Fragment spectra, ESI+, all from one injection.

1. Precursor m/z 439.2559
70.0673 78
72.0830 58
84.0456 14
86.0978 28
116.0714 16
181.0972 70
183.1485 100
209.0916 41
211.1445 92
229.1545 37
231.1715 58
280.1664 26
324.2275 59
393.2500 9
Ion C21H35N4O6+, likely [M+H]+ of C21H34N4O6; structure open. This ion alone may not settle the call. Estimated probability 0.78. Retention time: 12.3 min.
Fragment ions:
  84.0456 = C4H6NO+
  116.0714 = C5H10NO2+
  181.0972 = C9H13N2O2+
  183.1485 = C10H19N2O+
  209.0916 = C10H13N2O3+
  211.1445 = C11H19N2O2+
  229.1545 = C11H21N2O3+
  231.1715 = C11H23N2O3+
  280.1664 = C14H22N3O3+
  324.2275 = C17H30N3O3+
  393.2500 = C20H33N4O4+ (loss of CH2O2)

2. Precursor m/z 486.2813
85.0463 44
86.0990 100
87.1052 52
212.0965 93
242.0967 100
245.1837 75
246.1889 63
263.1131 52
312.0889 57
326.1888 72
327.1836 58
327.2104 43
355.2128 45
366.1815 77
Best ion formula, uncertain: C22H38N5O7+. What was isolated is the M+2 isotope of that ion. Estimated probability 0.71. Retention time: 12.4 min.

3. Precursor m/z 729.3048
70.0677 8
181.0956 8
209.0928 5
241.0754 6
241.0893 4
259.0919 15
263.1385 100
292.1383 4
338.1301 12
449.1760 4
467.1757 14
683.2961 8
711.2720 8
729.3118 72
Ranked ion formulas (unconfirmed): C33H49N2O16+ 0.31. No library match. Retention time: 12.4 min.

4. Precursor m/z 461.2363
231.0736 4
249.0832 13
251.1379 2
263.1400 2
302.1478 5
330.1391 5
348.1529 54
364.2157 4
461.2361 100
Ion C21H34N4NaO6+, likely [M+Na]+ of C21H34N4O6; structure open. Estimated probability 0.87. Retention time: 12.4 min.
Candidates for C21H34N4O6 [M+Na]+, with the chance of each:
  CCC(C)C(NC(=O)C(NC(=O)C1CCCN1C(=O)C1CCC(=O)N1)C(C)C)C(=O)O (in silico), p=0.06
  CC(C)CC(NC(=O)C(NC(=O)C1CCCN1C(=O)C1CCC(=O)N1)C(C)C)C(=O)O (in silico), p=0.05
  none of these, p=0.89
Fragment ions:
  302.1478 = C14H21N3NaO3+
  348.1529 = C15H23N3NaO5+
  461.2361 = C21H34N4NaO6+ precursor

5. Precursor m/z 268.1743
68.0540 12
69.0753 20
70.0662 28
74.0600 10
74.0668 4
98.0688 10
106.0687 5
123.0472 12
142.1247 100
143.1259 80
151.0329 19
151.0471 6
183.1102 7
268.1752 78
By mass alone: 74.0600 C3H8NO+, 70.0662 C4H8N+. Possible markers: 70.0662 (proline immonium). No formula scored well. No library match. Retention time: 12.4 min.

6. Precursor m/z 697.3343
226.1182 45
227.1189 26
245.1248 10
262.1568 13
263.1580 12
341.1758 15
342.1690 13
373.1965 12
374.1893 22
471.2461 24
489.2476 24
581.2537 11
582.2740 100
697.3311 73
Ion C34H46N7O9+, likely [M+H]+ of C34H45N7O9; structure open. What was isolated is the M+1 isotope of that ion. Estimated probability 0.76. Retention time: 12.4 min.

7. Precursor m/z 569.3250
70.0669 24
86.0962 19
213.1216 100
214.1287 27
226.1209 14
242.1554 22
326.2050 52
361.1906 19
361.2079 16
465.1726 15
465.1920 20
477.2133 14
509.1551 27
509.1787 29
By mass alone: 86.0962 C5H12N+. Possible markers: 86.0962 (leucine or isoleucine immonium). No formula scored well. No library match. Retention time: 12.4 min.

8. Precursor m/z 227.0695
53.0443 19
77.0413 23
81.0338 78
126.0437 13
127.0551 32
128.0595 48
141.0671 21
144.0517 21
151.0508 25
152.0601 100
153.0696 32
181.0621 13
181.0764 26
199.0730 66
Ion C14H11O3+, likely [M+H]+ of C14H10O3; structure open. Some main peaks are unassigned, so the spectrum may be mixed. Retention time: 12.4 min.

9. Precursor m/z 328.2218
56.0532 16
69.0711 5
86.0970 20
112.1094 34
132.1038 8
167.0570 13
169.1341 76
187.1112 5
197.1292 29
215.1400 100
Ion C16H30N3O4+, likely [M+H]+ of C16H29N3O4; structure open. Class: Carboxylic acids and derivatives. Estimated probability 0.81. Retention time: 12.4 min.
Fragment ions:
  69.0711 = C5H9+
  86.0970 = C5H12N+
  167.0570 = C8H9NO3+•
  169.1341 = C9H17N2O+
  187.1112 = C13H15O+
  197.1292 = C10H17N2O2+
  215.1400 = C10H19N2O3+

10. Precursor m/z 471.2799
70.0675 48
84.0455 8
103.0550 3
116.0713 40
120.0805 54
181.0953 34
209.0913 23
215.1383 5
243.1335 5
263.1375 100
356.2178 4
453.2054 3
Ion C22H39N4O7+, likely [M+H]+ of C22H38N4O7; structure open. Estimated probability 0.85. Retention time: 12.4 min.
Fragment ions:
  84.0455 = C4H6NO+
  116.0713 = C5H10NO2+
  120.0805 = C8H10N+
  209.0913 = C10H13N2O3+
  215.1383 = C10H19N2O3+
  243.1335 = C11H19N2O4+

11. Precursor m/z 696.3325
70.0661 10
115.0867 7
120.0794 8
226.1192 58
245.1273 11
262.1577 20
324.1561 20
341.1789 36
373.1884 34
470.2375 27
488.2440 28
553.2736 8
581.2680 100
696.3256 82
By mass alone: 115.0867 C5H11N2O+, 70.0661 C4H8N+. No formula scored well. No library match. Retention time: 12.4 min.

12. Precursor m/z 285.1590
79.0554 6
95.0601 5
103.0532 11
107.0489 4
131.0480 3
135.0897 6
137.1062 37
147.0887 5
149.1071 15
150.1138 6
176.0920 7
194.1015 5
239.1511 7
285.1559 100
By mass alone: 149.1071 C9H13N2+, 95.0601 C5H7N2+, 79.0554 C6H7+. No formula scored well. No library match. Retention time: 12.4 min.

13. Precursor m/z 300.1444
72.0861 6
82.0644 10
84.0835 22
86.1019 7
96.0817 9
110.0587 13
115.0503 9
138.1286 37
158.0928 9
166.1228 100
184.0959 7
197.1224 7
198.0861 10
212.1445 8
By mass alone: 138.1286 C9H16N+, 96.0817 C6H10N+. No formula scored well. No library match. Retention time: 12.4 min.

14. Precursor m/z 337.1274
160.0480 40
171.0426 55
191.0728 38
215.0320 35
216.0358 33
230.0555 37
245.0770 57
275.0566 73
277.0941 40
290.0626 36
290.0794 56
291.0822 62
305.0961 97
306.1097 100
No formula scored well. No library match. Retention time: 12.4 min.

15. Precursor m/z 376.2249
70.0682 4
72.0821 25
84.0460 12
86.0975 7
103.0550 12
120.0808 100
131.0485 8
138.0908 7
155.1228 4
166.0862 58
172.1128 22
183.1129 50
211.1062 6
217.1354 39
By mass alone: 172.1128 C12H14N+, 120.0808 C8H10N+, 103.0550 C8H7+, 86.0975 C5H12N+. Possible markers: 120.0808 (phenylalanine immonium). No formula scored well. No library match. Retention time: 12.5 min.

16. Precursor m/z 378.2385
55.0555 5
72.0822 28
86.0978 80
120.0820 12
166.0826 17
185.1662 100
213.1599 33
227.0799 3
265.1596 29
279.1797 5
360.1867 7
[M+H]+ of C20H31N3O4; a weak lead is Ile-Val-Phe, CCC(C)C(N)C(=O)NC(C(=O)NC(Cc1ccccc1)C(=O)O)C(C)C or something close to it. Estimated probability 0.53. Retention time: 12.5 min.
Candidates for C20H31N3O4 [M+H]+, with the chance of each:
  Ile-Val-Phe, CCC(C)C(N)C(=O)NC(C(=O)NC(Cc1ccccc1)C(=O)O)C(C)C, p=0.35
  Leu-Val-Phe, CC(C)CC(N)C(=O)NC(C(=O)NC(Cc1ccccc1)C(=O)O)C(C)C, p=0.04
  Val-Ile-Phe, CCC(C)C(NC(=O)C(N)C(C)C)C(=O)NC(Cc1ccccc1)C(=O)O, p=0.03
  none of these, p=0.58
Fragment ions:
  120.0820 = C8H10N+
  166.0826 = C4H12N3O4+
  185.1662 = C10H21N2O+
  213.1599 = C11H21N2O2+
  265.1596 = C19H21O+

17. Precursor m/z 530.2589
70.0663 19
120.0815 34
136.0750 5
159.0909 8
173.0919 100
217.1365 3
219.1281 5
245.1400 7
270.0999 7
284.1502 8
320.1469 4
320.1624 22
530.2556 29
By mass alone: 173.0919 C7H13N2O3+, 120.0815 C8H10N+, 70.0663 C4H8N+. Possible markers: 120.0815 (phenylalanine immonium), 70.0663 (proline immonium). No formula scored well. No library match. Retention time: 12.5 min.

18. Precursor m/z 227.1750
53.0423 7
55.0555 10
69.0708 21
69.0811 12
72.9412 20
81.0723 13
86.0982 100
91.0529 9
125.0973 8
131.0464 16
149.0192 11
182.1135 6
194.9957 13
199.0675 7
By mass alone: 125.0973 C8H13O+, 69.0708 C5H9+. No formula scored well. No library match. Retention time: 12.5 min.

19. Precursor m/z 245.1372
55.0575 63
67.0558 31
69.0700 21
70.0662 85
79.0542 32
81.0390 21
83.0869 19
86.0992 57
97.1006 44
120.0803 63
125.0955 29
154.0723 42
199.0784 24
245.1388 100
By mass alone: 97.1006 C7H13+, 79.0542 C6H7+, 70.0662 C4H8N+, 69.0700 C5H9+. Possible markers: 70.0662 (proline immonium). No formula scored well. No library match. Retention time: 12.5 min.

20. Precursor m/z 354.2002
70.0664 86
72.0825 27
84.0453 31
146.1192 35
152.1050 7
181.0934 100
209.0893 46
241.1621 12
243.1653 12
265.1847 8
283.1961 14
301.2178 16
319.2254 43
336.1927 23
Best ion formula, uncertain: C17H28N3O5+. This ion alone may not settle the call. Retention time: 12.5 min.

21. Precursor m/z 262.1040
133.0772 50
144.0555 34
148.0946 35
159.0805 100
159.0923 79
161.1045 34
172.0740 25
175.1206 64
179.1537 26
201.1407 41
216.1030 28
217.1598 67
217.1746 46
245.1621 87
No formula scored well. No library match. Retention time: 12.5 min.

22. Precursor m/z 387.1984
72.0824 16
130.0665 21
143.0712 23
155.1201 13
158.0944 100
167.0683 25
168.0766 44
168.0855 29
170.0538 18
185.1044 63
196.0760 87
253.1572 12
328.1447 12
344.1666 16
By mass alone: 143.0712 C7H11O3+. No formula scored well. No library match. Retention time: 12.5 min.

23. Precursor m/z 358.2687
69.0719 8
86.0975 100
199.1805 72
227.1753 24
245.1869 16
Ion C18H36N3O4+, likely [M+H]+ of C18H35N3O4; structure open. Estimated probability 0.98. Retention time: 12.6 min.
Candidates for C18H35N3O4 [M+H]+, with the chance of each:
  Leu-leu-leu, CC(C)CC(N)C(=O)NC(CC(C)C)C(=O)NC(CC(C)C)C(=O)O, p=0.15
  Ile-Ile-Ile, CCC(C)C(N)C(=O)NC(C(=O)NC(C(=O)O)C(C)CC)C(C)CC, p=0.04
  none of these, p=0.81
Fragment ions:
  86.0975 = C5H12N+
  199.1805 = C11H23N2O+
  227.1753 = C12H23N2O2+
  245.1869 = C12H25N2O3+

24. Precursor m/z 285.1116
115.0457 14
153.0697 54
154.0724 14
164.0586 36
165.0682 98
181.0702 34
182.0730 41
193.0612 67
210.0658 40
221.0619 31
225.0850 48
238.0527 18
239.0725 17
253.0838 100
Neutral losses: C5H8O4 to 153.0697. No formula scored well. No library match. Retention time: 12.6 min.

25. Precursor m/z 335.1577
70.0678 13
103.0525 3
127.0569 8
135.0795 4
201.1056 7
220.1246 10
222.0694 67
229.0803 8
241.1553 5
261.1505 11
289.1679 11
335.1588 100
The ion is C15H24N2NaO5+. This ion alone may not settle the call. Retention time: 12.6 min.

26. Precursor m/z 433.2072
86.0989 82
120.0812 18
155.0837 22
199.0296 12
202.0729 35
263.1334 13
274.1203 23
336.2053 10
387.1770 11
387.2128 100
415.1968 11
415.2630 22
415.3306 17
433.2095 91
Neutral losses: H2O to 415.1968. By mass alone: 120.0812 C8H10N+. Possible markers: 120.0812 (phenylalanine immonium). No formula scored well. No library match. Retention time: 12.6 min.

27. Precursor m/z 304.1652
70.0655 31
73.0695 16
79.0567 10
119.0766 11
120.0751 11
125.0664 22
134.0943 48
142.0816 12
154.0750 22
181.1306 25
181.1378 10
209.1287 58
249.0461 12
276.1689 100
Best ion formula, uncertain: C16H22N3O3+. The call may need more than this one scan. Retention time: 12.6 min.

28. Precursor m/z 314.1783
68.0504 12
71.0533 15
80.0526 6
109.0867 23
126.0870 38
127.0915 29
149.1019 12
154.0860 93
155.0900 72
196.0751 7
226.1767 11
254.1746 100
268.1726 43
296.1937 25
The ion is C15H25N2O5+. What was isolated is the M+1 isotope of that ion. Retention time: 12.6 min.

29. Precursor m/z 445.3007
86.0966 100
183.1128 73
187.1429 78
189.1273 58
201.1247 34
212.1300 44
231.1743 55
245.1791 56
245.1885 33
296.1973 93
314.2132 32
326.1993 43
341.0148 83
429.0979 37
Best ion formula, uncertain: C21H41N4O6+. Estimated probability 0.71. Retention time: 12.6 min.
Fragment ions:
  86.0966 = C5H12N+
  183.1128 = C9H15N2O2+
  189.1273 = C13H17O+
  201.1247 = C9H17N2O3+
  212.1300 = C14H16N2+•
  231.1743 = C16H23O+
  296.1973 = C15H26N3O3+
  314.2132 = C20H28NO2+
  326.1993 = C20H26N2O2+•

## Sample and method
Source given for the study: vinegar
Acquired on: Agilent 5977B,  TripleTOF5600
Sample: material: commercial vinegar
Project: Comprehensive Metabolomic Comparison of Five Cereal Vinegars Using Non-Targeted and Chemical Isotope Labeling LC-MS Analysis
